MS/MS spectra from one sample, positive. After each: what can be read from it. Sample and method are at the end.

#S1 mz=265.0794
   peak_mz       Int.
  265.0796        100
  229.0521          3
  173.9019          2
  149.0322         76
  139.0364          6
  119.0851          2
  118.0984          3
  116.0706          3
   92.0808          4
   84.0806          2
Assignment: [M+Na]+ of C10H14N2O5; probably Thymidine, Cc1cn(C2CC(O)C(CO)O2)c(=O)[nH]c1=O or a near isomer. Class: Pyrimidine nucleosides. (p = 0.73). It comes off at 7.3 min.
Possible structures for C10H14N2O5 [M+Na]+ (probability): Thymidine, Cc1cn(C2CC(O)C(CO)O2)c(=O)[nH]c1=O, p=47% | Cc1cn(C2OCC(O)C2CO)c(=O)nc1O, p=4% | something else, p=49%
Annotated peaks: 139.0364 = C5H8NaO3+ | 149.0322 = C5H6N2NaO2+ | 265.0796 = C10H14N2NaO5+ (precursor)

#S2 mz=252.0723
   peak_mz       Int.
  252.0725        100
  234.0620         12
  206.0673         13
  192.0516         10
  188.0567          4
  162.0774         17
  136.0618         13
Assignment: [M+H]+ of C9H9N5O4; best candidate, uncertain: 2-(9H-purin-6-ylamino)butanedioic acid, O=C(O)CC(Nc1ncnc2[nH]cnc12)C(=O)O. Class: Carboxylic acids and derivatives. (p = 0.53). It comes off at 7.5 min.
Possible structures for C9H9N5O4 [M+H]+ (probability): 2-(9H-purin-6-ylamino)butanedioic acid, O=C(O)CC(Nc1ncnc2[nH]cnc12)C(=O)O, p=53% | something else, p=47%
Annotated peaks: 136.0618 = C5H6N5+ | 162.0774 = C7H8N5+ (loss of C2H2O4) | 188.0567 = C8H6N5O+ (loss of CH2O2 + H2O) | 192.0516 = C7H6N5O2+ (loss of C2H4O2) | 206.0673 = C8H8N5O2+ (loss of CH2O2) | 234.0620 = C9H8N5O3+ (loss of H2O) | 252.0725 = C9H10N5O4+ (precursor)

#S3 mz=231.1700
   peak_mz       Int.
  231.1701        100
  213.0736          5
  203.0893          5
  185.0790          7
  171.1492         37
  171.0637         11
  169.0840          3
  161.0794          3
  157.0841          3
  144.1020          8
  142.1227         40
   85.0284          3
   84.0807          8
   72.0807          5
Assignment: Ion C11H23N2O3+, likely [M+H]+ of C11H22N2O3; structure open. Class: Carboxylic acids and derivatives. (p = 0.80). It comes off at 7.2 min.
Annotated peaks: 72.0807 = C4H10N+ | 84.0807 = C5H10N+ | 85.0284 = C4H5O2+ | 142.1227 = C8H16NO+ (loss of C3H7NO2) | 144.1020 = C7H14NO2+ (loss of C4H9NO) | 171.1492 = C9H19N2O+ (loss of C2H4O2) | 231.1701 = C11H23N2O3+ (precursor)

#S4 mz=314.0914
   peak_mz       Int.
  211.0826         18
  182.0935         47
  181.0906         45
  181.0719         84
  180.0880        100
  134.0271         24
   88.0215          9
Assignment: [M+H]+ of C11H15N5O4S; best candidate, uncertain: CSCC1OC(n2cnc3c(=O)[nH]c(N)nc32)C(O)C1O. This scan alone may not settle the call. (p = 0.50). It comes off at 7.6 min.
Possible structures for C11H15N5O4S [M+H]+ (probability): CSCC1OC(n2cnc3c(=O)[nH]c(N)nc32)C(O)C1O, p=50% | something else, p=50%
Annotated peaks: 88.0215 = C3H6NS+ | 134.0271 = C4H8NO2S+ | 180.0880 = C7H10N5O+ | 181.0719 = C7H9N4O2+ | 211.0826 = C8H11N4O3+

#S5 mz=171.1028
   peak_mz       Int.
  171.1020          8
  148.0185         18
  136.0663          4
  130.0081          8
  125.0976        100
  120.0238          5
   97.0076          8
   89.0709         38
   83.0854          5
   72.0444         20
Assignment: Neutral losses: CH2O2 to 125.0976. Low-mass fragments fit 83.0854 C6H11+. Formula: undetermined. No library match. It comes off at 7.4 min.

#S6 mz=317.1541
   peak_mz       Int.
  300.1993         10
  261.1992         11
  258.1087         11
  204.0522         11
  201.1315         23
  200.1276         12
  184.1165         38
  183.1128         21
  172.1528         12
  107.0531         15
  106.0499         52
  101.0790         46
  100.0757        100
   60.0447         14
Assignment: Ion formula probably C13H22N3O6+. What was isolated is the M+1 isotope of that ion. (p = 0.72). It comes off at 7.5 min.

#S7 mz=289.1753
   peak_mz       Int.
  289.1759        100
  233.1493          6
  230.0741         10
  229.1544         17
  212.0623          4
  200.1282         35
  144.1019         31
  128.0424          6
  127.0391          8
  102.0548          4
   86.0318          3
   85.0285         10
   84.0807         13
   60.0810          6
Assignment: Ion C13H25N2O5+, likely [M+H]+ of C13H24N2O5; structure open. Class: Carboxylic acids and derivatives. This scan alone may not settle the call. (p = 0.81). It comes off at 7.3 min.
Annotated peaks: 60.0810 = C3H10N+ | 84.0807 = C5H10N+ | 85.0285 = C4H5O2+ | 102.0548 = C4H8NO2+ | 127.0391 = C6H7O3+ | 144.1019 = C7H14NO2+ | 200.1282 = C10H18NO3+ (loss of C3H7NO2) | 229.1544 = C11H21N2O3+ (loss of C2H4O2) | 233.1493 = C10H21N2O4+ (loss of C3H4O) | 289.1759 = C13H25N2O5+ (precursor)

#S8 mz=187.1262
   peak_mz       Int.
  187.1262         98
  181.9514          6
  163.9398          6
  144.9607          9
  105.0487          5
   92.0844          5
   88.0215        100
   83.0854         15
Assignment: [M+H]+ of C9H18N2S, probably 3-cyclohexyl-1,1-dimethylthiourea, CN(C)C(=S)NC1CCCCC1. (p = 0.74). It comes off at 7.3 min.
Possible structures for C9H18N2S [M+H]+ (probability): 3-cyclohexyl-1,1-dimethylthiourea, CN(C)C(=S)NC1CCCCC1, p=74% | something else, p=26%
Annotated peaks: 83.0854 = C6H11+ from *C1CCCCC1 | 88.0215 = C3H6NS+ (loss of C6H13N) | 105.0487 = C3H9N2S+ (loss of C6H10) | 187.1262 = C9H19N2S+ (precursor)

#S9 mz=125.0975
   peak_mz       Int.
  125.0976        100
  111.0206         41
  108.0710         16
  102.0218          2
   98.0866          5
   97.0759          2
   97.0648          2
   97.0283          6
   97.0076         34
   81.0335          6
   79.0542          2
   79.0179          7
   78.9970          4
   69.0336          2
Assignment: Neutral losses: NH3 to 108.0710, HCN to 98.0866. Low-mass fragments fit 97.0648 C6H9O+, 81.0335 C5H5O+. Formula: undetermined. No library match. It comes off at 7.4 min.

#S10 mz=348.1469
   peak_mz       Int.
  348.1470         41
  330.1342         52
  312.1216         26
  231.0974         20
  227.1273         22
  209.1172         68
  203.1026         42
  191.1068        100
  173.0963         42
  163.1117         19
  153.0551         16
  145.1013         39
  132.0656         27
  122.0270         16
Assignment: Ion C15H26NO6S+, likely [M+H]+ of C15H25NO6S; structure open. (p = 0.89). It comes off at 7.6 min.
Annotated peaks: 122.0270 = C3H8NO2S+ | 132.0656 = C5H10NO3+ | 145.1013 = C11H13+ | 153.0551 = C8H9O3+ | 163.1117 = C11H15O+ | 173.0963 = C12H13O+ | 191.1068 = C12H15O2+ | 209.1172 = C12H17O3+ | 227.1273 = C12H19O4+ | 348.1470 = C15H26NO6S+ (precursor)

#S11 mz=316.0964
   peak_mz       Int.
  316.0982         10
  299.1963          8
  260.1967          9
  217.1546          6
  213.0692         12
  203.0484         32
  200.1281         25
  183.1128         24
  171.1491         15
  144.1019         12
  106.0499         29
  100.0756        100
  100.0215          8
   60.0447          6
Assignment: Ion C12H18N3O5S+, likely [M+H]+ of C12H17N3O5S; structure open. Class: Carboxylic acids and derivatives. This scan alone may not settle the call. (p = 0.87). It comes off at 7.5 min.
Annotated peaks: 60.0447 = C2H6NO+ | 100.0215 = C4H6NS+ | 100.0756 = C5H10NO+ | 106.0499 = C3H8NO3+ | 144.1019 = C7H14NO2+ | 183.1128 = C9H15N2O2+ | 200.1281 = C10H18NO3+ | 203.0484 = C7H11N2O3S+ | 213.0692 = C9H13N2O2S+ | 316.0982 = C12H18N3O5S+ (precursor)

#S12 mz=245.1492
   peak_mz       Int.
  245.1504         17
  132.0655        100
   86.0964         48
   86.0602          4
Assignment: [M+H]+ of C11H20N2O4; probably CC(C)CC(N)C(=O)N1CC(O)CC1C(=O)O or a near isomer. Class: Carboxylic acids and derivatives. (p = 0.70). It comes off at 7.2 min.
Possible structures for C11H20N2O4 [M+H]+ (probability): CC(C)CC(N)C(=O)N1CC(O)CC1C(=O)O, p=70% | isoleucyl-hydroxyproline, CCC(C)C(N)C(=O)N1CC(O)CC1C(=O)O, p=13% | something else, p=17%
Annotated peaks: 86.0964 = C5H12N+ | 132.0655 = C5H10NO3+ | 245.1504 = C11H21N2O4+ (precursor)

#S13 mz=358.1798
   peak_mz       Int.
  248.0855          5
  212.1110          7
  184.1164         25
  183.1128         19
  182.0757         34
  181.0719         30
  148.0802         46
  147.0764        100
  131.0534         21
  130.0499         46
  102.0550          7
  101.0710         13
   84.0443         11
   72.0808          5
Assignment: Low-mass fragments fit 147.0764 C5H11N2O3+, 130.0499 C5H8NO3+, 102.0550 C4H8NO2+, 101.0710 C4H9N2O+, 84.0443 C4H6NO+, 72.0808 C4H10N+. Formula: undetermined. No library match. It comes off at 7.5 min.

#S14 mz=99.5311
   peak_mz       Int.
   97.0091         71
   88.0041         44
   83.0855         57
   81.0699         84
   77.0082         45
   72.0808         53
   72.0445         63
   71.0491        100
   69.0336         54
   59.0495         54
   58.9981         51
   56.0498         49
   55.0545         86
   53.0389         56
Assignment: Formula: undetermined. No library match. It comes off at 7.6 min.

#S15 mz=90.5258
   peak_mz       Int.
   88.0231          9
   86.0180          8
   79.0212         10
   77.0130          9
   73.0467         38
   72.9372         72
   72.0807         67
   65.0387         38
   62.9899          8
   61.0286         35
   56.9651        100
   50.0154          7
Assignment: Formula: undetermined. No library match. It comes off at 7.3 min.

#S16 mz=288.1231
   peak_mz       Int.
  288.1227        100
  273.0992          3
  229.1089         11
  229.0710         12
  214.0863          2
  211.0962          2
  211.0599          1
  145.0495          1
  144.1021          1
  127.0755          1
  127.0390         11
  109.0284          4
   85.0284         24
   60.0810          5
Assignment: Low-mass fragments fit 127.0755 C7H11O2+, 127.0390 C6H7O3+, 109.0284 C6H5O2+, 85.0284 C4H5O2+, 60.0810 C3H10N+. Formula: undetermined. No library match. It comes off at 7.5 min.

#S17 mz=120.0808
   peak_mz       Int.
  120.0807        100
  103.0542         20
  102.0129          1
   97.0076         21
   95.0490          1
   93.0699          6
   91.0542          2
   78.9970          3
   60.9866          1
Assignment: The ion is C8H10N+. (p = 1.00). It comes off at 7.3 min.
Annotated peaks: 91.0542 = C7H7+ (loss of CH3N) | 93.0699 = C7H9+ (loss of HCN) | 103.0542 = C8H7+ (loss of NH3) | 120.0807 = C8H10N+ (precursor)

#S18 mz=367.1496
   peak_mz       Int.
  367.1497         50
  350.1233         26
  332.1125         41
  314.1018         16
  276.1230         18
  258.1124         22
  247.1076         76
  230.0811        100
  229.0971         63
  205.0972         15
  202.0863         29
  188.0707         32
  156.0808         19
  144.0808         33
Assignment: [M+H]+ of C17H22N2O7; probably 1-beta-D-Glucopyranosyl-L-tryptophan, NC(Cc1cn(C2OC(CO)C(O)C(O)C2O)c2ccccc12)C(=O)O or a near isomer. (p = 0.75). It comes off at 7.2 min.
Possible structures for C17H22N2O7 [M+H]+ (probability): Tryptophan 2-C-mannoside, NC(Cc1c(C2OC(CO)C(O)C(O)C2O)[nH]c2ccccc12)C(=O)O, p=30% | O=C(O)C1Cc2c([nH]c3ccccc23)C(C(O)C(O)C(O)C(O)CO)N1, p=12% | 1-beta-D-Glucopyranosyl-L-tryptophan, NC(Cc1cn(C2OC(CO)C(O)C(O)C2O)c2ccccc12)C(=O)O, p=10% | something else, p=48%
Annotated peaks: 144.0808 = C10H10N+ | 156.0808 = C11H10N+ | 188.0707 = C11H10NO2+ | 202.0863 = C12H12NO2+ | 205.0972 = C11H13N2O2+ | 229.0971 = C13H13N2O2+ | 230.0811 = C13H12NO3+ | 247.1076 = C13H15N2O3+ | 258.1124 = C15H16NO3+ | 276.1230 = C15H18NO4+ (loss of C2H5NO3) | 314.1018 = C17H16NO5+ (loss of 2 H2O + NH3) | 332.1125 = C17H18NO6+ (loss of H2O + NH3) | 350.1233 = C17H20NO7+ (loss of NH3) | 367.1497 = C17H23N2O7+ (precursor)

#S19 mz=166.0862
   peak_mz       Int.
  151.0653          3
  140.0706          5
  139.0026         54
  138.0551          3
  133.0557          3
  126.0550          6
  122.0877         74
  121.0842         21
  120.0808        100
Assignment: [M+H]+ of C9H11NO2, probably Phenylalanine, NC(Cc1ccccc1)C(=O)O. Some main peaks are unassigned, so the spectrum may be mixed. It comes off at 7.4 min.

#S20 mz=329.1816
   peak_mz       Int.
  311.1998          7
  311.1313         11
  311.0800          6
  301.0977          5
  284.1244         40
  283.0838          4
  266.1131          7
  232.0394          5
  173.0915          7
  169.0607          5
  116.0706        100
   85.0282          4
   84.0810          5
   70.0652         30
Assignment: Ion formula probably C14H25N4O5+. (p = 0.58). It comes off at 7.5 min.
Annotated peaks: 70.0652 = C4H8N+ | 84.0810 = C5H10N+ | 85.0282 = C4H5O2+ | 116.0706 = C5H10NO2+ | 169.0607 = C7H9N2O3+ | 173.0915 = C7H13N2O3+ | 266.1131 = C12H16N3O4+ (loss of C2H9NO) | 284.1244 = C12H18N3O5+ (loss of C2H7N)

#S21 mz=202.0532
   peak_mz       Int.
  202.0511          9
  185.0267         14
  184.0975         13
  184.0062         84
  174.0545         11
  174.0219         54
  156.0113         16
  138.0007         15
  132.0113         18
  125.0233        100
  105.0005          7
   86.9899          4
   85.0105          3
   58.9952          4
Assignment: Ion C8H12NO3S+, likely [M+H]+ of C8H11NO3S; structure open. (p = 0.81). It comes off at 7.4 min.
Annotated peaks: 58.9952 = C2H3S+ | 86.9899 = C3H3OS+ | 105.0005 = C3H5O2S+ (loss of C5H7NO) | 125.0233 = C6H5O3+ (loss of C2H7NS) | 132.0113 = C4H6NO2S+ (loss of C4H6O) | 138.0007 = C6H4NOS+ (loss of C2H8O2) | 156.0113 = C6H6NO2S+ (loss of C2H6O) | 174.0219 = C6H8NO3S+ (loss of C2H4) | 185.0267 = C8H9O3S+ (loss of NH3) | 202.0511 = C8H12NO3S+ (precursor)

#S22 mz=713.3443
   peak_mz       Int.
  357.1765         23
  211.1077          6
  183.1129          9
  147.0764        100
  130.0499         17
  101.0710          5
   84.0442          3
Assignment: Low-mass fragments fit 147.0764 C5H11N2O3+, 130.0499 C5H8NO3+. Formula candidates: C29H53N4O16+ 0.46. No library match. It comes off at 7.5 min.

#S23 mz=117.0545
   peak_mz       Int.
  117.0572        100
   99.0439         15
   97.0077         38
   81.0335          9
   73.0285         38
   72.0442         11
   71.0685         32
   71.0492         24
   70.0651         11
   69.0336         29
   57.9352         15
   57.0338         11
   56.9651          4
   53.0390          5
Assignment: Neutral losses: H2O to 99.0439, 2 H2O to 81.0335, CH2O2 to 71.0492, C2H4O2 to 57.0338. Low-mass fragments fit 99.0439 C5H7O2+, 73.0285 C3H5O2+, 72.0442 C3H6NO+, 71.0492 C4H7O+, 69.0336 C4H5O+, 57.0338 C3H5O+, 53.0390 C4H5+. Formula: undetermined. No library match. It comes off at 7.3 min.

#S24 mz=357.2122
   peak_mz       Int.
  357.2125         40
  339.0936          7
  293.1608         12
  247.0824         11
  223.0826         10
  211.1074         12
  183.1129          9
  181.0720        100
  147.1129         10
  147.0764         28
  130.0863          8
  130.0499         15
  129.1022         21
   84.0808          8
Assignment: Ion C16H29N4O5+, likely [M+H]+ of C16H28N4O5; structure open. This scan alone may not settle the call. (p = 0.73). It comes off at 7.5 min.
Annotated peaks: 84.0808 = C5H10N+ | 129.1022 = C6H13N2O+ | 130.0499 = C5H8NO3+ | 130.0863 = C6H12NO2+ | 147.0764 = C5H11N2O3+ | 147.1129 = C6H15N2O2+ | 181.0720 = C7H9N4O2+ | 183.1129 = C9H15N2O2+ | 211.1074 = C10H15N2O3+ | 293.1608 = C14H21N4O3+ (loss of C2H8O2) | 357.2125 = C16H29N4O5+ (precursor)

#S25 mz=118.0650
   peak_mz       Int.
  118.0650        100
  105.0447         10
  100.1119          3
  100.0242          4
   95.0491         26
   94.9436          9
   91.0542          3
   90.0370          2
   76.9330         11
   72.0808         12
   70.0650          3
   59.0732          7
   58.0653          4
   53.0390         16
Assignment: The ion is C8H8N+. It comes off at 7.4 min.

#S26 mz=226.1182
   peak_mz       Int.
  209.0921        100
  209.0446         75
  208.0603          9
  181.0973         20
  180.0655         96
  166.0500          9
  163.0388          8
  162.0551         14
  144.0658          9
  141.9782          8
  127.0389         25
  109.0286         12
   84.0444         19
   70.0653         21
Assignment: Ion formula probably C10H16N3O3+. (p = 0.61). It comes off at 7.2 min.
Annotated peaks: 70.0653 = C4H8N+ | 84.0444 = C4H6NO+ | 109.0286 = C6H5O2+ | 127.0389 = C6H7O3+ (loss of C4H9N3) | 144.0658 = C6H10NO3+ (loss of C4H6N2) | 162.0551 = C9H8NO2+ (loss of CH8N2O) | 166.0500 = C8H8NO3+ (loss of C2H8N2) | 180.0655 = C9H10NO3+ (loss of CH6N2) | 181.0973 = C9H13N2O2+ (loss of CH3NO) | 209.0921 = C10H13N2O3+ (loss of NH3)

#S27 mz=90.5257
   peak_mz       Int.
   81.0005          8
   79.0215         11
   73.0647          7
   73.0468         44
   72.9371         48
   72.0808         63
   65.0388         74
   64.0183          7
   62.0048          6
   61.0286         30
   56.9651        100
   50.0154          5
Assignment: Formula: undetermined. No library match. It comes off at 7.6 min.

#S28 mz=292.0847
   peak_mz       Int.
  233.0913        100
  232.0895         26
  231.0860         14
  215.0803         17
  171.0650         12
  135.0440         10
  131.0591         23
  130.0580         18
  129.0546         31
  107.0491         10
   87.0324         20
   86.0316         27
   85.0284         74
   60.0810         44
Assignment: The ion is C11H18NO6S+. This scan alone may not settle the call. It comes off at 7.6 min.

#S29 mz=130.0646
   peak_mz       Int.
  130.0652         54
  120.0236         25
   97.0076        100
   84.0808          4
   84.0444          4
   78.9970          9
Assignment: The ion is C9H8N+. Some main peaks are unassigned, so the spectrum may be mixed. It comes off at 7.3 min.

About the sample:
Sample origin: Homo sapiens
Preparation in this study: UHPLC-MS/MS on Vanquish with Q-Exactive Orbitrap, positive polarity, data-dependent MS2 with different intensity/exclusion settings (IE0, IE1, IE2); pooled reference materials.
Sample metadata: method: LC-MS/MS positive, data-dependent MS2 setting IE1; material: meconium
Data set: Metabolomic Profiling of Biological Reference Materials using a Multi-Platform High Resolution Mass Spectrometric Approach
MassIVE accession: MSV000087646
